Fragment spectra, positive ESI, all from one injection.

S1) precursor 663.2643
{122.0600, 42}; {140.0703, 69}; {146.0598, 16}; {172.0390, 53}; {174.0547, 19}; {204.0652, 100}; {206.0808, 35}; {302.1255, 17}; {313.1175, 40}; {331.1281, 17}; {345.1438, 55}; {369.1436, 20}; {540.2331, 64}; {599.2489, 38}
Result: Precursor loses CH2O2 + H2O to 599.2489. Small ions: 122.0600 C7H8NO+. Formula: undetermined. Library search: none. CE 27.5.

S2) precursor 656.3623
{55.0550, 15} [C4H7+]; {67.0549, 16} [C5H7+]; {79.0548, 13} [C6H7+]; {83.0860, 11} [C6H11+]; {91.0546, 14} [C7H7+]; {97.1015, 19} [C7H13+]; {117.0699, 23} [C9H9+]; {125.0961, 15} [C8H13O+]; {131.0854, 14} [C10H11+]; {215.1427, 24} [C15H19O+]; {227.1271, 15} [C12H19O4+]; {441.2629, 48}; {459.2732, 100} [C27H39O6+]; {477.2837, 13} [C27H41O7+]
Result: C33H54NO12+; most likely C33H50O12 as [M+NH4]+. No structure assigned. Confidence 0.81. CE 27.5.

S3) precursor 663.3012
{140.0702, 18} [C7H10NO2+]; {204.0650, 18} [C11H10NO3+]; {279.1123, 15} [C17H15N2O2+]; {287.1386, 17} [C16H19N2O3+]; {313.1169, 19} [C14H19NO7+•]; {327.1333, 61} [C18H19N2O4+]; {339.1333, 85} [C19H19N2O4+]; {367.1281, 83} [C20H19N2O5+]; {368.1356, 17} [C17H22NO8+]; {399.1558, 27} [C21H23N2O6+]; {400.1649, 20} [C24H22N3O3+]; {508.2072, 100} [C27H30N3O7+]; {540.2333, 80} [C28H34N3O8+]; {599.2488, 72} [C33H35N4O7+ loss of C2H8O2]
Result: C35H43N4O9+; most likely C35H42N4O9 as [M+H]+. No structure assigned. Class: Tetrapyrroles and derivatives. Confidence 0.79. CE 27.5.

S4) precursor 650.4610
{67.0549, 12} [C5H7+]; {69.0704, 10} [C5H9+]; {79.0548, 13} [C6H7+]; {81.0704, 20} [C6H9+]; {91.0546, 13} [C7H7+]; {93.0702, 25} [C7H9+]; {95.0859, 32} [C7H11+]; {105.0701, 65} [C8H9+]; {107.0857, 35} [C8H11+]; {119.0855, 68} [C9H11+]; {133.1010, 80} [C10H13+]; {135.1166, 47} [C10H15+]; {175.1479, 100} [C13H19+]; {193.1587, 9} [C13H21O+]
Result: C37H64NO8+; most likely C37H60O8 as [M+NH4]+. No structure assigned. Confidence 0.78. CE 27.5.

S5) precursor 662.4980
{67.0550, 90} [C5H7+]; {79.0549, 73} [C6H7+]; {81.0704, 98} [C6H9+]; {87.0446, 54} [C4H7O2+]; {91.0547, 66} [C7H7+]; {93.0703, 82} [C7H9+]; {95.0859, 74} [C7H11+]; {105.0703, 49} [C8H9+]; {107.0859, 52} [C8H11+]; {119.0858, 42} [C9H11+]; {275.2001, 58} [C18H27O2+]; {335.2576, 100} [C21H35O3+]; {349.2367, 52} [C21H33O4+]; {609.4476, 50}
Result: Ion formula probably C39H68NO7+. Confidence 0.59. CE 27.5.

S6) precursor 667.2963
{69.0706, 34} [C5H9+]; {140.0704, 71} [C7H10NO2+]; {152.0704, 42} [C8H10NO2+]; {166.0861, 29} [C9H12NO2+]; {279.1121, 20} [C17H15N2O2+]; {298.1309, 17} [C17H18N2O3+•]; {311.1380, 18}; {450.2019, 24} [C25H28N3O5+]; {452.2175, 100} [C25H30N3O5+]; {478.1963, 69} [C26H28N3O6+]; {510.2224, 49} [C27H32N3O7+]; {617.2590, 34} [C33H37N4O8+ loss of CH6O2]; {635.2700, 96} [C33H39N4O9+ loss of CH4O]; {667.2973, 18} [precursor]
Result: [M+H]+ of C34H42N4O10; a weak lead is COC(=O)C1C(=O)C2=C(C)C(CC3NC(=O)C(C)=C3CCO)=NC2C1c1[nH]c(CC2NC(=O)C(C(O)CO)=C2C)c(C)c1CCC(=O)O or something close to it. Confidence 0.50. CE 27.5.
Ranked candidates for C34H42N4O10 [M+H]+: COC(=O)C1C(=O)C2=C(C)C(CC3NC(=O)C(C)=C3CCO)=NC2C1c1[nH]c(CC2NC(=O)C(C(O)CO)=C2C)c(C)c1CCC(=O)O, p=0.28 | not listed, p=0.72

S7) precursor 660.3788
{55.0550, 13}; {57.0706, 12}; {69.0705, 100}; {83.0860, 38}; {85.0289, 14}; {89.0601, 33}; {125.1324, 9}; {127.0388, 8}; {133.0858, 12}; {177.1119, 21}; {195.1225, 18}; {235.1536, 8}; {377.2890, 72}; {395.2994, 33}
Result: Tentative formulas, best first: C29H58NO15+ (score 0.62, explains 86%). If right, neutral C29H54O15, [M+NH4]+. If C29H58NO15+: assigned ions: 395.2994 C20H43O7+, 377.2890 C20H41O6+, 235.1536 C11H23O5+, 195.1225 C8H19O5+, 177.1119 C8H17O4+, 133.0858 C6H13O3+, 127.0388 C6H7O3+, 125.1324 C9H17+, 89.0601 C4H9O2+, 85.0289 C4H5O2+, 83.0860 C6H11+, 69.0705 C5H9+, 57.0706 C4H9+, 55.0550 C4H7+. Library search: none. CE 27.5.

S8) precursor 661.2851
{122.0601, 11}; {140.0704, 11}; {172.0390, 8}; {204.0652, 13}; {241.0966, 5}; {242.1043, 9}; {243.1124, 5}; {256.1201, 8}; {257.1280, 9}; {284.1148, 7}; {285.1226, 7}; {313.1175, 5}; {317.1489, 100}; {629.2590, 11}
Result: Precursor loses CH4O to 629.2590. Small ions: 140.0704 C7H10NO2+, 122.0601 C7H8NO+. Formula: undetermined. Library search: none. CE 27.5.

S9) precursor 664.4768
{67.0549, 13} [C5H7+]; {79.0548, 10} [C6H7+]; {81.0704, 30} [C6H9+]; {93.0703, 11} [C7H9+]; {95.0859, 13} [C7H11+]; {109.0650, 9} [C7H9O+]; {111.0442, 14} [C6H7O2+]; {137.0595, 100} [C8H9O2+]; {231.1741, 8} [C16H23O+]; {277.1795, 40} [C17H25O3+]; {295.1898, 12} [C17H27O4+]; {335.2573, 27} [C21H35O3+]; {351.2161, 20} [C20H31O5+]; {611.4294, 67} [C38H59O6+ loss of 2 H2O + NH3]
Result: C38H66NO8+; most likely C38H62O8 as [M+NH4]+. No structure assigned. Confidence 0.88. CE 27.5.

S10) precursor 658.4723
{57.0706, 100} [C4H9+]; {59.0499, 24} [C3H7O+]; {71.0862, 78} [C5H11+]; {73.0290, 15} [C3H5O2+]; {85.1017, 67} [C6H13+]; {87.0446, 18} [C4H7O2+]; {89.0602, 51} [C4H9O2+]; {103.0393, 72} [C4H7O3+]; {133.0858, 43} [C6H13O3+]; {147.0648, 13} [C6H11O4+]; {177.1120, 18} [C8H17O4+]; {191.0913, 12} [C8H15O5+]; {429.2330, 14} [C18H37O11+]; {658.4706, 16} [precursor]
Result: [M+NH4]+ of C32H64O12; a weak lead is CCCCCCCCCCCCOCCOCCOCCOCCOCCOCCOCCOCCOCCOCC(=O)O or something close to it. Confidence 0.67. CE 27.5.
Ranked candidates for C32H64O12 [M+NH4]+: CCCCCCCCCCCCOCCOCCOCCOCCOCCOCCOCCOCCOCCOCC(=O)O, p=0.67 | not listed, p=0.33

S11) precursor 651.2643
{84.0813, 16} [C5H10N+]; {86.0969, 12} [C5H12N+]; {94.0655, 17} [C6H8N+]; {122.0600, 51} [C7H8NO+]; {130.0862, 13} [C6H12NO2+]; {140.0703, 81} [C7H10NO2+]; {148.0754, 72} [C9H10NO+]; {204.0650, 10} [C11H10NO3+]; {243.1126, 14} [C14H15N2O2+]; {287.1384, 100} [C16H19N2O3+]; {303.1332, 50} [C16H19N2O4+]; {313.1177, 12} [C17H17N2O4+]; {589.2640, 26}; {615.2430, 12}
Result: C33H39N4O10+; most likely C33H38N4O10 as [M+H]+. No structure assigned. Confidence 0.78. CE 27.5.

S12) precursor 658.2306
{81.0340, 6} [C5H5O+]; {91.0546, 3}; {105.0701, 3}; {119.0492, 4}; {122.0362, 3}; {137.0595, 100} [C8H9O2+]; {147.0437, 4}; {151.0387, 5} [C8H7O3+]; {161.0596, 6} [C10H9O2+]; {175.0751, 9} [C11H11O2+]; {189.0904, 2}; {205.0855, 16} [C12H13O3+]; {217.0856, 3}; {235.0959, 5} [C13H15O4+]
Result: Ion formula probably C33H40NO11S+. Confidence 0.58. CE 27.5.

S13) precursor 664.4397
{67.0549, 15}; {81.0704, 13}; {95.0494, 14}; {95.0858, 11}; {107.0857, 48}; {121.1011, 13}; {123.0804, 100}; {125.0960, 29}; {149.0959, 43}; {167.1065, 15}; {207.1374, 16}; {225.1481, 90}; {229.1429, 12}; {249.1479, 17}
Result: Tentative formulas, best first: C37H62NO9+ (score 0.68, explains 100%). If right, neutral C37H58O9, [M+NH4]+. If C37H62NO9+: fragments: 249.1479 C15H21O3+, 229.1429 C12H21O4+, 225.1481 C13H21O3+, 207.1374 C13H19O2+, 167.1065 C10H15O2+, 149.0959 C10H13O+, 125.0960 C8H13O+, 123.0804 C8H11O+, 121.1011 C9H13+, 107.0857 C8H11+, 95.0858 C7H11+, 95.0494 C6H7O+, 81.0704 C6H9+, 67.0549 C5H7+. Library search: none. CE 27.5.

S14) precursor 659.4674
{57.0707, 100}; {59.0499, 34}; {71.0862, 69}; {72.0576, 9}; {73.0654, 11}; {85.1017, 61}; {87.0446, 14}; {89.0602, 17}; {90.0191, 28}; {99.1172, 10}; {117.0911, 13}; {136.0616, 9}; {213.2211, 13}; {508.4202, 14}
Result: Small ions: 136.0616 C5H6N5+, 117.0911 C6H13O2+, 99.1172 C7H15+, 89.0602 C4H9O2+, 87.0446 C4H7O2+, 85.1017 C6H13+, 73.0654 C4H9O+, 71.0862 C5H11+. Possible markers: 89.0602 (polyethylene glycol unit). Formula: undetermined. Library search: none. CE 27.5.

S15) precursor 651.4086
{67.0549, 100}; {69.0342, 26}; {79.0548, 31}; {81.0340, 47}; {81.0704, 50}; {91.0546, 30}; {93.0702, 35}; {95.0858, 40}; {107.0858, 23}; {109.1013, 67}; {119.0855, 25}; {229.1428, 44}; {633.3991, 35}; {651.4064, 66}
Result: Precursor loses H2O to 633.3991. Tentative formulas, best first: C36H59O10+ (score 0.89, explains 82%); C35H56N4NaO6+ (score 0.10, explains 88%). If right, neutral C36H58O10, [M+H]+. If C36H59O10+: main product ions: 633.3991 C36H57O9+, 229.1428 C12H21O4+, 119.0855 C9H11+, 109.1013 C8H13+, 107.0858 C8H11+, 95.0858 C7H11+, 93.0702 C7H9+, 91.0546 C7H7+, 81.0704 C6H9+, 81.0340 C5H5O+, 79.0548 C6H7+, 69.0342 C4H5O+, 67.0549 C5H7+. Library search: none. CE 27.5.

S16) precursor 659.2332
{437.1615, 8}; {493.1866, 8}; {508.1754, 6} [C31H26NO6+]; {512.1643, 9}; {521.1820, 12}; {553.2092, 12}; {572.2213, 6}; {581.2020, 39} [C32H29N4O7+ loss of C2H6O3]; {599.2097, 21}; {600.2148, 6}; {613.2274, 11}; {622.2268, 6}; {641.2233, 100} [C34H33N4O9+ loss of H2O]; {659.2332, 27} [precursor]
Result: Likely Cc1c(CCC(=O)O)c2cc3[nH]c(cc4nc(cc5nc(cc1[nH]2)C(=O)C5(C)CC(=O)O)C(=O)C4(C)CC(=O)O)c(C)c3CCC(=O)O (C34H34N4O10, [M+H]+). Class: Tetrapyrroles and derivatives. Confidence 0.73. CE 27.5.
Ranked candidates for C34H34N4O10 [M+H]+: Cc1c(CCC(=O)O)c2cc3[nH]c(cc4nc(cc5nc(cc1[nH]2)C(=O)C5(C)CC(=O)O)C(=O)C4(C)CC(=O)O)c(C)c3CCC(=O)O, p=0.73 | not listed, p=0.27

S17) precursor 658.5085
{57.0706, 100} [C4H9+]; {59.0499, 22} [C3H7O+]; {71.0862, 72} [C5H11+]; {85.1017, 63} [C6H13+]; {87.0445, 7} [C4H7O2+]; {89.0602, 56} [C4H9O2+]; {99.1172, 14} [C7H15+]; {133.0858, 46} [C6H13O3+]; {155.1792, 11} [C11H23+]; {177.1119, 20} [C8H17O4+]; {213.2210, 24} [C14H29O+]; {271.2628, 10} [C17H35O2+]; {371.2269, 18} [C16H35O9+]; {658.5096, 9} [precursor]
Result: [M+NH4]+ of C33H68O11; a weak lead is C13-Alcohol-10-ethoxylate, CCCCCCCCCCCCCOCCOCCOCCOCCOCCOCCOCCOCCOCCOCCO or something close to it. Confidence 0.52. CE 27.5.
Ranked candidates for C33H68O11 [M+NH4]+: C13-Alcohol-10-ethoxylate, CCCCCCCCCCCCCOCCOCCOCCOCCOCCOCCOCCOCCOCCOCCO, p=0.38 | CC(C)CCCCCCCCCCOCCOCCOCCOCCOCCOCCOCCOCCOCCOCCO, p=0.04 | not listed, p=0.58

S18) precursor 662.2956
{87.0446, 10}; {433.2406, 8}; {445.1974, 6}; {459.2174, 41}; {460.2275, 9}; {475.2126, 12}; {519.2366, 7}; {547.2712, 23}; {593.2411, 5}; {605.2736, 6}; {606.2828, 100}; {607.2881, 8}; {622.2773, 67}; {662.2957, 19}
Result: Precursor loses C8H13NO5 to 459.2174. Small ions: 87.0446 C4H7O2+. Formula: undetermined. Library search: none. CE 27.5.

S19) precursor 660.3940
{67.0550, 25} [C5H7+]; {69.0706, 9} [C5H9+]; {79.0548, 14} [C6H7+]; {81.0704, 32} [C6H9+]; {83.0861, 9} [C6H11+]; {91.0546, 10} [C7H7+]; {93.0703, 25} [C7H9+]; {95.0859, 10} [C7H11+]; {107.0858, 15} [C8H11+]; {131.0853, 8} [C10H11+]; {149.1324, 13} [C11H17+]; {269.1745, 23} [C15H25O4+]; {445.2942, 13}; {463.3048, 100} [C27H43O6+]
Result: C33H58NO12+; most likely C33H54O12 as [M+NH4]+. No structure assigned. Confidence 0.81. CE 27.5.

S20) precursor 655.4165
{55.0550, 2} [C4H7+]; {57.0707, 4} [C4H9+]; {83.0496, 13} [C5H7O+]; {129.0698, 1} [C10H9+]; {147.1162, 1} [C11H15+]; {175.0152, 6}; {181.0257, 9} [C10H6NaO2+]; {227.0460, 4}; {257.0566, 1}; {313.1189, 6}; {369.1821, 2}; {543.1902, 6}; {599.2513, 12}; {655.4158, 100} [precursor]
Result: C37H60NaO8+; most likely C37H60O8 as [M+Na]+. No structure assigned. Confidence 0.77. CE 27.5.

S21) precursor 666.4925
{67.0549, 16} [C5H7+]; {69.0707, 8} [C5H9+]; {81.0705, 31} [C6H9+]; {95.0860, 14} [C7H11+]; {109.0650, 8} [C7H9O+]; {111.0443, 15} [C6H7O2+]; {137.0596, 100} [C8H9O2+]; {147.1174, 7} [C11H15+]; {249.1846, 7} [C16H25O2+]; {277.1796, 39} [C17H25O3+]; {295.1901, 11} [C17H27O4+]; {337.2733, 27} [C21H37O3+]; {351.2162, 22} [C20H31O5+]; {613.4456, 72} [C38H61O6+ loss of 2 H2O + NH3]
Result: C38H68NO8+; most likely C38H64O8 as [M+NH4]+. No structure assigned. Confidence 0.87. CE 27.5.

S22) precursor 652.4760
{55.0550, 5} [C4H7+]; {67.0548, 6} [C5H7+]; {69.0705, 10} [C5H9+]; {79.0548, 7} [C6H7+]; {81.0704, 16} [C6H9+]; {83.0860, 7} [C6H11+]; {93.0702, 14} [C7H9+]; {95.0859, 32} [C7H11+]; {99.0806, 5} [C6H11O+]; {107.0857, 27} [C8H11+]; {109.1013, 8} [C8H13+]; {121.1012, 41} [C9H13+]; {135.1165, 8} [C10H15+]; {177.1635, 100} [C13H21+]
Result: C37H66NO8+; most likely C37H62O8 as [M+NH4]+. No structure assigned. Confidence 0.77. CE 27.5.

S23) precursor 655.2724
{109.1013, 6} [C8H13+]; {227.0550, 8}; {311.1356, 18} [C13H19N4O5+]; {317.1248, 9} [C15H17N4O4+]; {319.1049, 7}; {360.1078, 8} [C18H18NO7+]; {361.1152, 77}; {362.1213, 8}; {393.1416, 12}; {483.1750, 10}; {579.2559, 7}; {623.2467, 100} [C33H36N4NaO7+ loss of CH4O]; {624.2505, 6}; {655.2724, 100} [precursor]
Result: Likely C=CC1=C(C)C(Cc2[nH]c(C3c4[nH]c(CC5NC(=O)C(C)=C5CCO)c(C)c4C(=O)C3C(=O)OC)c(CCC(=O)O)c2C)NC1=O (C34H40N4O8, [M+Na]+). Class: Tetrapyrroles and derivatives. Confidence 0.70. CE 27.5.
Ranked candidates for C34H40N4O8 [M+Na]+: C=CC1=C(C)C(Cc2[nH]c(C3c4[nH]c(CC5NC(=O)C(C)=C5CCO)c(C)c4C(=O)C3C(=O)OC)c(CCC(=O)O)c2C)NC1=O, p=0.70 | not listed, p=0.30

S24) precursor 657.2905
{57.0707, 20} [C4H9+]; {59.0499, 12} [C3H7O+]; {71.0862, 17} [C5H11+]; {85.1017, 17} [C6H13+]; {423.2183, 16}; {508.2472, 15}; {509.2557, 12}; {510.2627, 12}; {511.2710, 12}; {537.2495, 15}; {581.2755, 15} [C34H37N4O5+ loss of C2H4O3]; {597.2703, 40} [C34H37N4O6+ loss of C2H4O2]; {613.3009, 62} [C35H41N4O6+ loss of CO2]; {625.2642, 100} [C35H37N4O7+ loss of CH4O]
Result: C36H41N4O8+; most likely C36H40N4O8 as [M+H]+. No structure assigned. Confidence 0.89. CE 27.5.

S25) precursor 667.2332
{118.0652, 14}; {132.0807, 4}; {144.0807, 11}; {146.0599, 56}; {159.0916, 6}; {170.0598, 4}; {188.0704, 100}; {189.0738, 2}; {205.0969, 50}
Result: Tentative formulas, best first: C30H39N2O15+ (score 0.59, explains 97%). If C30H39N2O15+: assigned ions: 205.0969 C11H13N2O2+, 188.0704 C11H10NO2+, 159.0916 C10H11N2+, 146.0599 C9H8NO+, 144.0807 C10H10N+, 132.0807 C9H10N+, 118.0652 C8H8N+. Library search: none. CE 27.5.

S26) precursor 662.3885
{60.0451, 9} [C2H6NO+]; {69.0341, 3}; {72.0450, 17} [C3H6NO+]; {81.0704, 5} [C6H9+]; {84.0449, 13} [C4H6NO+]; {85.0288, 5} [C4H5O2+]; {95.0858, 5} [C7H11+]; {96.0447, 3}; {97.0287, 4}; {126.0549, 4}; {127.0390, 3}; {144.0653, 9} [C6H10NO3+]; {162.0758, 100} [C6H12NO4+]; {180.0862, 5} [C6H14NO5+]
Result: Ion formula probably C36H56NO10+. Confidence 0.79. CE 27.5.

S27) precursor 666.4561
{67.0549, 9} [C5H7+]; {69.0342, 10} [C4H5O+]; {79.0547, 8} [C6H7+]; {81.0704, 10} [C6H9+]; {91.0546, 13} [C7H7+]; {105.0701, 38} [C8H9+]; {107.0857, 16} [C8H11+]; {119.0856, 70} [C9H11+]; {131.0854, 9} [C10H11+]; {133.1010, 10} [C10H13+]; {145.1010, 11} [C11H13+]; {147.1166, 100} [C11H15+]; {173.1323, 21} [C13H17+]; {191.1427, 56} [C13H19O+]
Result: C37H64NO9+; most likely C37H60O9 as [M+NH4]+. No structure assigned. Confidence 0.78. CE 27.5.

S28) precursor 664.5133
{55.0550, 36} [C4H7+]; {67.0549, 100} [C5H7+]; {69.0706, 43} [C5H9+]; {79.0548, 65} [C6H7+]; {81.0704, 98} [C6H9+]; {91.0546, 51} [C7H7+]; {93.0703, 65} [C7H9+]; {95.0859, 76} [C7H11+]; {105.0701, 41} [C8H9+]; {107.0857, 40} [C8H11+]; {109.1014, 38} [C8H13+]; {335.2574, 97} [C21H35O3+]; {337.2729, 37} [C21H37O3+]; {611.4646, 41}
Result: Ion formula probably C39H70NO7+. CE 27.5.

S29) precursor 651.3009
{164.0704, 24} [C9H10NO2+]; {265.1332, 36} [C17H17N2O+]; {279.1124, 51} [C17H15N2O2+]; {297.1228, 26} [C17H17N2O3+]; {309.1228, 57} [C18H17N2O3+]; {310.1308, 26} [C18H18N2O3+•]; {311.1384, 28} [C18H19N2O3+]; {337.1176, 100} [C19H17N2O4+]; {338.1254, 34} [C19H18N2O4+•]; {369.1439, 29} [C20H21N2O5+]; {436.2224, 53} [C25H30N3O4+]; {462.2018, 56} [C26H28N3O5+]; {494.2292, 71} [C27H32N3O6+]; {619.2753, 32} [C33H39N4O8+ loss of CH4O]
Result: C34H43N4O9+; most likely C34H42N4O9 as [M+H]+. No structure assigned. Confidence 0.78. CE 27.5.

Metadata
Organism listed for the study: Pithecellobium dulce
Acquired on: Q Exactive
Study: Reference metabolome of Pithecellobium dulce, several tissues, redundant spectra removed
